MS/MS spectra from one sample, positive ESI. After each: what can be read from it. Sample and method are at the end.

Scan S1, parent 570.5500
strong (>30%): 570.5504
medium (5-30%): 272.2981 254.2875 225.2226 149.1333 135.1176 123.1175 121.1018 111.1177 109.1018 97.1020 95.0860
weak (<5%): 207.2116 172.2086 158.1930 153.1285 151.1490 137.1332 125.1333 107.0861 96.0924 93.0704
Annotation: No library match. No confident formula. Small ions: 153.1285 C10H17O+, 151.1490 C11H19+, 149.1333 C11H17+, 137.1332 C10H17+, 135.1176 C10H15+, 125.1333 C9H17+, 123.1175 C9H15+, 121.1018 C9H13+, 111.1177 C8H15+, 109.1018 C8H13+, 107.0861 C8H11+, 97.1020 C7H13+, 95.0860 C7H11+, 93.0704 C7H9+. tR 16.1 min.

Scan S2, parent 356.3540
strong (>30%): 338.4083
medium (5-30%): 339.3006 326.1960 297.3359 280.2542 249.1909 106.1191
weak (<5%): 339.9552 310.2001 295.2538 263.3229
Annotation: Composition C22H46NO2+; not identified further. Much of the strong signal is not assigned to this ion. tR 16.0 min.

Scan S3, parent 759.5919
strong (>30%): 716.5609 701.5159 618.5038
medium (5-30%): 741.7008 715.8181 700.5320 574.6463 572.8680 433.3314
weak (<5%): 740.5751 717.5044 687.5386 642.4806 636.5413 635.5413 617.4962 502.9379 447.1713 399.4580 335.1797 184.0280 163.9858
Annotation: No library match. Tentative formulas, best first: C45H79N2O7+ (62% of fragment height). tR 16.1 min.

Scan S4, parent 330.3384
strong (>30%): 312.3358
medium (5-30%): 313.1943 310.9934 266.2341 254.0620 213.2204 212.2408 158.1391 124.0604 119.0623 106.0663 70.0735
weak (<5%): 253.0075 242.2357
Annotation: Tentative composition C20H44NO2+. Much of the strong signal is not assigned to this ion. tR 16.1 min.

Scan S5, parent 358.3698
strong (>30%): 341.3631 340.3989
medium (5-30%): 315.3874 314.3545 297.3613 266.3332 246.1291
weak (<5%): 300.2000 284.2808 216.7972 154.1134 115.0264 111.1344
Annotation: Tentative composition C22H48NO2+. tR 16.0 min.

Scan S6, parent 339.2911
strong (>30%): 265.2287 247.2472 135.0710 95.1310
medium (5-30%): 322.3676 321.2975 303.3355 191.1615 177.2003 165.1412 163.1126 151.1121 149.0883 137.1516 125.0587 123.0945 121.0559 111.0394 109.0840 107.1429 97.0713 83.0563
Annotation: Tentative composition C21H39O3+. May be an in-source fragment. Much of the strong signal is not assigned to this ion. tR 16.0 min.

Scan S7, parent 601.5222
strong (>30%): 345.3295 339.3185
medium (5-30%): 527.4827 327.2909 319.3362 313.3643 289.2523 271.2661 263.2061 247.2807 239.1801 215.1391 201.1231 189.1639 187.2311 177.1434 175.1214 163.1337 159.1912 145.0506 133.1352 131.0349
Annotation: Tentative composition C39H69O4+. Much of the strong signal is not assigned to this ion. tR 16.0 min.

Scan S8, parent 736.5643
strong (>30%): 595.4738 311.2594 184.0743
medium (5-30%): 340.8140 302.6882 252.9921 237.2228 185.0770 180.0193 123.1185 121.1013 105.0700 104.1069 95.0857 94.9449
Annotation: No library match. No confident formula. Small ions: 105.0700 C8H9+, 95.0857 C7H11+. tR 16.1 min.

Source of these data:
Source: Homo sapiens
Instrument: LTQ Orbitrap Velos
Run details: time: 48 h; material: cells; strain: HEK293T
Dataset: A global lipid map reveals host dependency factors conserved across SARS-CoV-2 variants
